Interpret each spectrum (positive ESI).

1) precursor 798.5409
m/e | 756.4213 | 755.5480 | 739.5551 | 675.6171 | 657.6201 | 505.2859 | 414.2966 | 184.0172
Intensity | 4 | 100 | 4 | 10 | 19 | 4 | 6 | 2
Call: The ion is C45H78NNaO7P+. A better scan would help confirm this. Much of the strong signal is not assigned to this ion. Observed at 57.1 min.

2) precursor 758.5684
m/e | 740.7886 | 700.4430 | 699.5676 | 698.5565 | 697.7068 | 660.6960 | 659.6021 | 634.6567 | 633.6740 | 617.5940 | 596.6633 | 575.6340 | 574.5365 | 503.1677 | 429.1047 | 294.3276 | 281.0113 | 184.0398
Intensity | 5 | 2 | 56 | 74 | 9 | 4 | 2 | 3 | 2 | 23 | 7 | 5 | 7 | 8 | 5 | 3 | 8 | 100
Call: A weak lead: PC 34:2, C42H80NO8P, [M+H]+. A better scan would help confirm this. (p = 0.60). Observed at 58.7 min.

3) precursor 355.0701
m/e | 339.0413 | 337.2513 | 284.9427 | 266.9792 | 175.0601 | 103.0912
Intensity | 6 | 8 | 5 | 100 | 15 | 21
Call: Reads as siloxane background ion. A better scan would help confirm this. (p = 0.93). Observed at 59.4 min.

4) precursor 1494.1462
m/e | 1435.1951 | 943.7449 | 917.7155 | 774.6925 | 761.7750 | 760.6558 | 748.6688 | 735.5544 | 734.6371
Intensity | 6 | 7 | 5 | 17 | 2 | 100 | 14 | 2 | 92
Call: Tentative composition C80H164N2NaO16P2+. This ion alone may not settle the call. Much of the strong signal is not assigned to this ion. Observed at 56.2 min.

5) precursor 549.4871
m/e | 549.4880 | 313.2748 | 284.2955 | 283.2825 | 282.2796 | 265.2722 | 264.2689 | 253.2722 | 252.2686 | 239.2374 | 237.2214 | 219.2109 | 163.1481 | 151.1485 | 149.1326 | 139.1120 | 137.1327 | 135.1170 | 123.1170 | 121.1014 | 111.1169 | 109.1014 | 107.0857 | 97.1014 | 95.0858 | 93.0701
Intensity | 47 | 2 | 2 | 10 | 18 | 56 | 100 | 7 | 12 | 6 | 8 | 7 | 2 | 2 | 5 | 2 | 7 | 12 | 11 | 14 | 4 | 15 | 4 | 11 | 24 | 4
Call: Tentative composition C35H65O4+. This spectrum alone may not be enough to confirm it. Much of the strong signal is not assigned to this ion. Observed at 57.9 min.

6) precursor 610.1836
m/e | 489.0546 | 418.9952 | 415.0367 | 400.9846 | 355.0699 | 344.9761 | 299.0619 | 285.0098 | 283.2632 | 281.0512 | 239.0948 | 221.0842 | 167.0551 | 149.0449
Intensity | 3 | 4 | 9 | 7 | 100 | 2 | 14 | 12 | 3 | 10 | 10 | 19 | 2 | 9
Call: Reads as siloxane background ion. (p = 0.95). Observed at 58.5 min.

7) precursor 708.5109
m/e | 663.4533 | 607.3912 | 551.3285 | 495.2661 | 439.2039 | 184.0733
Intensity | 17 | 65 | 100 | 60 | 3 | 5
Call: Precursor loses C2H7N to 663.4533. Formula candidates: C44H71NO4P+, score 0.10. Observed at 58.6 min.

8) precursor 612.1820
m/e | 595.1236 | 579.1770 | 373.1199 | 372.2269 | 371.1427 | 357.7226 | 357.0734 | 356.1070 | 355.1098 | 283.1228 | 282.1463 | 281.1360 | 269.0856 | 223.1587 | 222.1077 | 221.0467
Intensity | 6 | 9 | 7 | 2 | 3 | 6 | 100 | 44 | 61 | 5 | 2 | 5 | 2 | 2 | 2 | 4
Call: Formula candidates: C29H30N3O12+, score 0.10. Observed at 58.0 min.

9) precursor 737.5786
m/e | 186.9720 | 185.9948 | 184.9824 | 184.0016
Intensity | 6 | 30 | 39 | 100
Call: Formula candidates: C39H82N2O8P+, score 0.15. Observed at 57.0 min.

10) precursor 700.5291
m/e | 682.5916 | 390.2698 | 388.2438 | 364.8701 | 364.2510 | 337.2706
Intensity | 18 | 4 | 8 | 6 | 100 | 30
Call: Tentative composition C39H75NO7P+. Observed at 55.0 min.

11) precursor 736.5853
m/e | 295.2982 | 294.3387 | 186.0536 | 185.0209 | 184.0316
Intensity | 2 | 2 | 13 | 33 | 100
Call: Tentative composition C40H83NO8P+. (p = 0.72). Observed at 58.0 min.

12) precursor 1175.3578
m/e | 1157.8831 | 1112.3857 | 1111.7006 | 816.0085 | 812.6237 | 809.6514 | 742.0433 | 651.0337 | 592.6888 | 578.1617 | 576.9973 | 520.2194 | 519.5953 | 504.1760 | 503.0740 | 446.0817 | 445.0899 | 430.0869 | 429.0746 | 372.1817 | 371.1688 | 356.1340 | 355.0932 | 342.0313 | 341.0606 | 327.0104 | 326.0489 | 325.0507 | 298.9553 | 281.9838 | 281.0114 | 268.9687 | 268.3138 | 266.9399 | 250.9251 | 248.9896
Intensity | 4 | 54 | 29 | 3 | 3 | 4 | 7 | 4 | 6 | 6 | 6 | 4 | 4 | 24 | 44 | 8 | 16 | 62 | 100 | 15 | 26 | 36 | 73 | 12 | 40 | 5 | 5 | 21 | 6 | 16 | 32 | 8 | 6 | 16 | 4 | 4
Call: Tentative composition C56H64NaO26+. (p = 0.55). Observed at 59.1 min.

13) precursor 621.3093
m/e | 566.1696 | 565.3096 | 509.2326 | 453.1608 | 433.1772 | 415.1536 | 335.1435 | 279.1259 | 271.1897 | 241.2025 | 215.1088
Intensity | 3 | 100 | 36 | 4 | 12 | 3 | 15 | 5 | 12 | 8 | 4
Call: The ion is C33H51O7P2+. A better scan would help confirm this. Observed at 56.4 min.

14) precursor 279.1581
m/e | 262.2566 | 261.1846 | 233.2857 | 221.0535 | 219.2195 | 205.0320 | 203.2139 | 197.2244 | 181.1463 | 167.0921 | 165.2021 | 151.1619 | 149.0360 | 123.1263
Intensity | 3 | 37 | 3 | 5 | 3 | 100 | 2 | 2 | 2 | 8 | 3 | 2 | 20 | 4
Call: The ion is C16H23O4+. A better scan would help confirm this. Much of the strong signal is not assigned to this ion. Observed at 56.0 min.

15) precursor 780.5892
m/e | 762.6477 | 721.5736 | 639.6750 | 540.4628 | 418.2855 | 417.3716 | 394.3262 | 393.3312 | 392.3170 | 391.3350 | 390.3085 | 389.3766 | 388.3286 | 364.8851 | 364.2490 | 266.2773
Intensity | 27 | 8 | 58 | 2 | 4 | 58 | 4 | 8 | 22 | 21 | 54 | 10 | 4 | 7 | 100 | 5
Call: Fragment formulas: 417.3716 C28H49O2+, 392.3170 C24H42NO3+, 364.2490 C21H34NO4+. Tentative composition C45H83NO7P+. Class: Glycerophospholipids. (p = 0.73). Observed at 59.3 min.

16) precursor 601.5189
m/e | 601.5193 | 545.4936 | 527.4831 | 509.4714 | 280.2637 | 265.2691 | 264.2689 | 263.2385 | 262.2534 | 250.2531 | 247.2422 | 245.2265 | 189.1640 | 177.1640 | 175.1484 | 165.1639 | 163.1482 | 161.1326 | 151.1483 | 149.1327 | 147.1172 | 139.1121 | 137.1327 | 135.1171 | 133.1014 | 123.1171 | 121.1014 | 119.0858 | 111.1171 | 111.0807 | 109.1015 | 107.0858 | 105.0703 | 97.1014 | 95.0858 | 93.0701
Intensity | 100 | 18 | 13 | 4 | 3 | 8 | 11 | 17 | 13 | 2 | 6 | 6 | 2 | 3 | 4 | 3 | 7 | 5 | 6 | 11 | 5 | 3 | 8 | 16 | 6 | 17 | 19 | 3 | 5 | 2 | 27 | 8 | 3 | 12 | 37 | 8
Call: Likely formula C39H70O5 ([M+H-H2O]+, ion C39H69O4+). (p = 0.84). Observed at 58.5 min.

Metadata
Sample origin: Mus musculus
MS platform: LTQ Orbitrap Velos Pro
This injection: material: lung; method: lipidomics LC-MS/MS positive mode, LTQ Orbitrap Velos Pro; time: 7 days; treatment: mock inoculation (PBS)
Data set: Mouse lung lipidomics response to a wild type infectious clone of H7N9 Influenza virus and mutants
Tags: omics, lipidomics, H7N9
MassIVE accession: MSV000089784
